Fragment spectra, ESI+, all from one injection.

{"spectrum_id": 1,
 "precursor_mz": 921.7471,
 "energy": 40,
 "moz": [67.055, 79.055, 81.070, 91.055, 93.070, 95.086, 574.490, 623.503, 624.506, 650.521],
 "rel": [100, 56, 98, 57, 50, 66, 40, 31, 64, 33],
 "label": ["C5H7+", "C6H7+", "C6H9+", "C7H7+", "C7H9+", "C7H11+", "", "", "", ""]}
ID: Tentative composition C57H102NaO7+. The spectrum may be mixed. It comes off at 925 s.

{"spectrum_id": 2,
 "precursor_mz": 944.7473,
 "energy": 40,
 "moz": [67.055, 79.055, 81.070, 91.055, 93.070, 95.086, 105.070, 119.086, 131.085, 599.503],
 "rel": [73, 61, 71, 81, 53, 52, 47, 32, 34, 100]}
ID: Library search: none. Formula: undetermined. Fragments with one fitting formula: 131.085 C10H11+, 119.086 C9H11+, 105.070 C8H9+, 95.086 C7H11+, 93.070 C7H9+, 91.055 C7H7+, 81.070 C6H9+, 79.055 C6H7+, 67.055 C5H7+. Commonly read as 91.055 (benzyl or tropylium), though other structures fit. The spectrum may be mixed. It comes off at 925 s.

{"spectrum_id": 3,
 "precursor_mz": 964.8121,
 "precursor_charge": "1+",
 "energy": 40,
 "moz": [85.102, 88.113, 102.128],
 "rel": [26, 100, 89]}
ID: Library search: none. Formula: undetermined. Fragments with one fitting formula: 102.128 C6H16N+, 88.113 C5H14N+, 85.102 C6H13+. It comes off at 925 s.

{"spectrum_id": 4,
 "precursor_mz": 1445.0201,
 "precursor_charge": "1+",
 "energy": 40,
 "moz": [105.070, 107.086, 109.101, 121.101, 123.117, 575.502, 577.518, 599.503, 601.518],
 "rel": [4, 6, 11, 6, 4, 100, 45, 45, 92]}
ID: Tentative composition C79H148NO17P2+. Much of the strong signal is not assigned to this ion. It comes off at 925 s.

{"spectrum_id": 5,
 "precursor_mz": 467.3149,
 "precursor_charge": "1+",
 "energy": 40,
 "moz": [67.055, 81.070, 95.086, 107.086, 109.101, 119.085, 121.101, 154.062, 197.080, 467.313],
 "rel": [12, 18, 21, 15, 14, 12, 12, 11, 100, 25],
 "label": ["C5H7+", "C6H9+", "C7H11+", "C8H11+", "C8H13+", "C9H11+", "C9H13+", "C8H10O3+•", "C10H13O4+", "C30H43O4+ (precursor)"]}
ID: Tentative composition C30H43O4+. It comes off at 925 s.

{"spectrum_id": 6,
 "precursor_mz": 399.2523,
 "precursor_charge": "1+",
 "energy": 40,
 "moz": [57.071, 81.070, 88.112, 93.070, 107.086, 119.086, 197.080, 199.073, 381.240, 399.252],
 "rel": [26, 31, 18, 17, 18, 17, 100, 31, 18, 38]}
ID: Tentative composition C25H35O4+. It comes off at 926 s.

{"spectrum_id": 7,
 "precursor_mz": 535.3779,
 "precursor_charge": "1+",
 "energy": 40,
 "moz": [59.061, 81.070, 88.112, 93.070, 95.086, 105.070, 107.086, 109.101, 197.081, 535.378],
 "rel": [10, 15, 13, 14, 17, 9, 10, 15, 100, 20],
 "label": ["", "C6H9+", "", "C7H9+", "C7H11+", "C8H9+", "C8H11+", "C8H13+", "C10H13O4+", "C35H51O4+ (precursor)"]}
ID: Tentative composition C35H51O4+. It comes off at 926 s.

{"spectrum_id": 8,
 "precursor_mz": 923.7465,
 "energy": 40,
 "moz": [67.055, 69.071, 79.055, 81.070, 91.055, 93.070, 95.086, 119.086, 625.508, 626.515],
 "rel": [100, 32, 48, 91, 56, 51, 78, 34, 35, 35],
 "label": ["C5H7+", "C5H9+", "C6H7+", "C6H9+", "C7H7+", "C7H9+", "C7H11+", "C9H11+", "", ""]}
ID: Tentative composition C57H104KO6+. The spectrum may be mixed. It comes off at 926 s.

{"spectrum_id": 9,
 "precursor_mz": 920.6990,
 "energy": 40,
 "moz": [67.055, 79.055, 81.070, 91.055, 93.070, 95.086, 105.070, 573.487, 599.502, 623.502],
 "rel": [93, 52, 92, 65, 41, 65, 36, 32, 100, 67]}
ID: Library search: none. Formula: undetermined. Fragments with one fitting formula: 105.070 C8H9+, 95.086 C7H11+, 93.070 C7H9+, 91.055 C7H7+, 81.070 C6H9+, 79.055 C6H7+, 67.055 C5H7+. Commonly read as 91.055 (benzyl or tropylium), though other structures fit. The spectrum may be mixed. It comes off at 927 s.

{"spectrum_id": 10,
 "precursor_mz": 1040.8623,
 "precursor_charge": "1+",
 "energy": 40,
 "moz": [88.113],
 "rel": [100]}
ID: Tentative composition C68H114NO6+. It comes off at 927 s.

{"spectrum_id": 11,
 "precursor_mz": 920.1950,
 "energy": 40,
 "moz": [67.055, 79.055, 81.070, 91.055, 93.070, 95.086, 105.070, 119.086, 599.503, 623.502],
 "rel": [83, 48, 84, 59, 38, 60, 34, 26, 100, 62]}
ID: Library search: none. Formula: undetermined. Fragments with one fitting formula: 119.086 C9H11+, 105.070 C8H9+, 95.086 C7H11+, 93.070 C7H9+, 91.055 C7H7+, 81.070 C6H9+, 79.055 C6H7+, 67.055 C5H7+. Commonly read as 91.055 (benzyl or tropylium), though other structures fit. The spectrum may be mixed. It comes off at 927 s.

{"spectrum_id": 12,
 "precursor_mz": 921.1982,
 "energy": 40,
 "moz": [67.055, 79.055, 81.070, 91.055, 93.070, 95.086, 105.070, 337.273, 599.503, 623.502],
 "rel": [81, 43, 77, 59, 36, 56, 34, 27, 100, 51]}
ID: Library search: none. Formula: undetermined. Fragments with one fitting formula: 105.070 C8H9+, 95.086 C7H11+, 93.070 C7H9+, 91.055 C7H7+, 81.070 C6H9+, 79.055 C6H7+, 67.055 C5H7+. Commonly read as 91.055 (benzyl or tropylium), though other structures fit. The spectrum may be mixed. It comes off at 928 s.

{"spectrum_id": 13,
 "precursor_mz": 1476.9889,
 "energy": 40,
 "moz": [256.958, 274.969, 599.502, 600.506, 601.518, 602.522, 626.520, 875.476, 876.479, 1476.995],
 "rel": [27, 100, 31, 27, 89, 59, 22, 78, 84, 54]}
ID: Tentative composition C81H146NaO17P2+. What was isolated is the M+1 isotope of that ion. It comes off at 928 s.

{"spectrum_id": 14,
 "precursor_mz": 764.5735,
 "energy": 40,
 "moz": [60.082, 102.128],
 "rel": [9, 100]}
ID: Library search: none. Formula: undetermined. Fragments with one fitting formula: 102.128 C6H16N+, 60.082 C3H10N+. It comes off at 928 s.

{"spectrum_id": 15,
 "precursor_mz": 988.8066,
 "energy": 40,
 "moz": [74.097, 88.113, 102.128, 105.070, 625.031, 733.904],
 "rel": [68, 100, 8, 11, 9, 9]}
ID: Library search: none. Formula: undetermined. Fragments with one fitting formula: 105.070 C8H9+, 102.128 C6H16N+, 88.113 C5H14N+, 74.097 C4H12N+. The spectrum may be mixed. It comes off at 928 s.

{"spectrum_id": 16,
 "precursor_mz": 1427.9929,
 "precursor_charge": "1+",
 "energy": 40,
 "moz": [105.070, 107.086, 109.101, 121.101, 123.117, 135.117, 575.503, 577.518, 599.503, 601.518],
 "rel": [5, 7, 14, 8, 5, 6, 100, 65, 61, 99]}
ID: Composition C79H145O17P2+; not identified further. Much of the strong signal is not assigned to this ion. It comes off at 929 s.

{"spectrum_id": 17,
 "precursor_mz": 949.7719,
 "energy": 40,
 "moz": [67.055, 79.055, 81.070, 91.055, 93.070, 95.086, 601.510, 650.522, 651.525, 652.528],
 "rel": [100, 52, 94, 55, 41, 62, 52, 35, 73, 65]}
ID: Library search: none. Formula: undetermined. Fragments with one fitting formula: 95.086 C7H11+, 93.070 C7H9+, 91.055 C7H7+, 81.070 C6H9+, 79.055 C6H7+, 67.055 C5H7+. Commonly read as 91.055 (benzyl or tropylium), though other structures fit. The spectrum may be mixed. It comes off at 929 s.

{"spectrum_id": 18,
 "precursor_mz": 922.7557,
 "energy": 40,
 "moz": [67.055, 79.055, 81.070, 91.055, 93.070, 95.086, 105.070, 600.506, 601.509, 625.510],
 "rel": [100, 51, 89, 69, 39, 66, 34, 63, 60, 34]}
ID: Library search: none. Formula: undetermined. Fragments with one fitting formula: 105.070 C8H9+, 95.086 C7H11+, 93.070 C7H9+, 91.055 C7H7+, 81.070 C6H9+, 79.055 C6H7+, 67.055 C5H7+. Commonly read as 91.055 (benzyl or tropylium), though other structures fit. The spectrum may be mixed. It comes off at 929 s.

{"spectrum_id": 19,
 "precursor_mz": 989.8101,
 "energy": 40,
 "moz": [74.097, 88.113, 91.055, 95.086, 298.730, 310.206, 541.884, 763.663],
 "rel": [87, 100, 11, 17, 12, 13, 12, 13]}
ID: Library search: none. Formula: undetermined. Fragments with one fitting formula: 95.086 C7H11+, 91.055 C7H7+, 88.113 C5H14N+, 74.097 C4H12N+. The spectrum may be mixed. It comes off at 929 s.

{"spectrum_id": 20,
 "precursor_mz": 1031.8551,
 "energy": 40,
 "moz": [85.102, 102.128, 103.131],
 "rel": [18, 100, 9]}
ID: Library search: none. Formula: undetermined. Fragments with one fitting formula: 102.128 C6H16N+, 85.102 C6H13+. The spectrum may be mixed. It comes off at 930 s.

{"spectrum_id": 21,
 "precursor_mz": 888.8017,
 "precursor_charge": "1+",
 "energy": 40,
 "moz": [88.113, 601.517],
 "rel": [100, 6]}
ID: Tentative composition C56H106NO6+. Likely class: Glycerolipids. It comes off at 930 s.

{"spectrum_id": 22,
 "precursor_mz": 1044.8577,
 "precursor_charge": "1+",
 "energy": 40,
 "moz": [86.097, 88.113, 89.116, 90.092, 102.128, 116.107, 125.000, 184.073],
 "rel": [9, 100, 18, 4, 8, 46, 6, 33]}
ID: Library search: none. Formula: undetermined. Fragments with one fitting formula: 102.128 C6H16N+, 88.113 C5H14N+, 86.097 C5H12N+. It comes off at 930 s.

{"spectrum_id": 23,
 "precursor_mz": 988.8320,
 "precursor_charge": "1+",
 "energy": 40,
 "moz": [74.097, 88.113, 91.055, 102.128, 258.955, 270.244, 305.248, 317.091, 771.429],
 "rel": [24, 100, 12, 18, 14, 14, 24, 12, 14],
 "label": ["", "", "C7H7+", "", "", "C16H32NO2+", "C20H33O2+", "C16H15NO6+•", ""]}
ID: Tentative composition C64H110NO6+. It comes off at 931 s.

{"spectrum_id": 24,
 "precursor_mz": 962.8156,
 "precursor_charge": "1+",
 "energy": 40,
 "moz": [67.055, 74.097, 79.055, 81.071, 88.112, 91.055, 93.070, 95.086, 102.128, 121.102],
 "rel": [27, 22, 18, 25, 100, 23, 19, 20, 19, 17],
 "label": ["C5H7+", "", "C6H7+", "C6H9+", "", "C7H7+", "C7H9+", "C7H11+", "", "C9H13+"]}
ID: Tentative composition C62H108NO6+. Likely class: Glycerolipids. It comes off at 931 s.

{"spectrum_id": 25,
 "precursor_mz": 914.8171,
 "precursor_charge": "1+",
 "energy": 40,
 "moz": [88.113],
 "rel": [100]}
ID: Tentative composition C58H108NO6+. It comes off at 931 s.

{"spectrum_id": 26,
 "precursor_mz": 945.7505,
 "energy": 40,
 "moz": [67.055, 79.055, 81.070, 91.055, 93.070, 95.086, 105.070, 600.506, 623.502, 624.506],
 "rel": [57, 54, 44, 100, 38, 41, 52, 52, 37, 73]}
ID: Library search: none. Formula: undetermined. Fragments with one fitting formula: 105.070 C8H9+, 95.086 C7H11+, 93.070 C7H9+, 91.055 C7H7+, 81.070 C6H9+, 79.055 C6H7+, 67.055 C5H7+. Commonly read as 91.055 (benzyl or tropylium), though other structures fit. The spectrum may be mixed. It comes off at 931 s.

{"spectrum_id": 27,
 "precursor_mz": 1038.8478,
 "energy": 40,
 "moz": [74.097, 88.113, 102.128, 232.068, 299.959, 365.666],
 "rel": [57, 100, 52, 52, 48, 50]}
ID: Tentative composition C68H112NO6+. It comes off at 931 s.

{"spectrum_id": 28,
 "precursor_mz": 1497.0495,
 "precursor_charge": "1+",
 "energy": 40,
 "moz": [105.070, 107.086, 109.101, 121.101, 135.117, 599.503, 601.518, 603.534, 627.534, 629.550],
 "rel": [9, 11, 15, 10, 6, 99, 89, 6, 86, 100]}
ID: Composition C83H152NO17P2+; not identified further. Much of the strong signal is not assigned to this ion. It comes off at 932 s.

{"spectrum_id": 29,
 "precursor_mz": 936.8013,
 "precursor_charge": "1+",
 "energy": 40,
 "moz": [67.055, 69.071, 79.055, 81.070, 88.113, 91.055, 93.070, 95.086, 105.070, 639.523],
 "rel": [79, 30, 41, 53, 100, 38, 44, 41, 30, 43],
 "label": ["C5H7+", "C5H9+", "C6H7+", "C6H9+", "", "C7H7+", "C7H9+", "C7H11+", "C8H9+", "C41H69NO4+•"]}
ID: Tentative composition C60H106NO6+. It comes off at 932 s.

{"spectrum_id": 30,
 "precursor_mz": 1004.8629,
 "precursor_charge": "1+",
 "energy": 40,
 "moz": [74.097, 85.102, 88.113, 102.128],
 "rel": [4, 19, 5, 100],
 "label": ["", "C6H13+", "", ""]}
ID: Tentative composition C65H114NO6+. Likely class: Glycerolipids. It comes off at 932 s.

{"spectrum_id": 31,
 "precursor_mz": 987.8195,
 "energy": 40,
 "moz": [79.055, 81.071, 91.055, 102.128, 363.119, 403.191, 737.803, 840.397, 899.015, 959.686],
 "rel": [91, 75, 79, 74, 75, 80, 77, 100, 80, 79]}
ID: Tentative composition C64H108NO6+. What was isolated is the M+1 isotope of that ion. It comes off at 932 s.

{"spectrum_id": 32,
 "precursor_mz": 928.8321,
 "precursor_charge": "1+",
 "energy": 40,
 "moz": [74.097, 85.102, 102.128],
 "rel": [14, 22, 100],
 "label": ["", "C6H13+", ""]}
ID: Tentative composition C59H110NO6+. A better scan would help confirm this. It comes off at 932 s.

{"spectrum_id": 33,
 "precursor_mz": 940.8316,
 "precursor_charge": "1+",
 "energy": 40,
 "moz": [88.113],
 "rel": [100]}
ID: Tentative composition C60H110NO6+. Likely class: Glycerolipids. It comes off at 933 s.

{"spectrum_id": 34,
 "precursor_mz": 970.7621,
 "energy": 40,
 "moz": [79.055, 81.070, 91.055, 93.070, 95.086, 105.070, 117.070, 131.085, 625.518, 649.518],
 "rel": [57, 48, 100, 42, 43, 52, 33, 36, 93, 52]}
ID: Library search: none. Formula: undetermined. Fragments with one fitting formula: 131.085 C10H11+, 117.070 C9H9+, 105.070 C8H9+, 95.086 C7H11+, 93.070 C7H9+, 91.055 C7H7+, 81.070 C6H9+, 79.055 C6H7+. Commonly read as 91.055 (benzyl or tropylium), though other structures fit. The spectrum may be mixed. It comes off at 933 s.

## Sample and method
Organism: Mus musculus
Mass spectrometer: Thermo Q Exactive Plus Orbitrap
Genotype: Fgf21 floxed control (wild type)
Method: positive ion mode, reversed phase C18
Material: heart
Time: 3 days post-surgery
Treatment: sham surgery (control)
Sample metadata: surgery: Sham
Study: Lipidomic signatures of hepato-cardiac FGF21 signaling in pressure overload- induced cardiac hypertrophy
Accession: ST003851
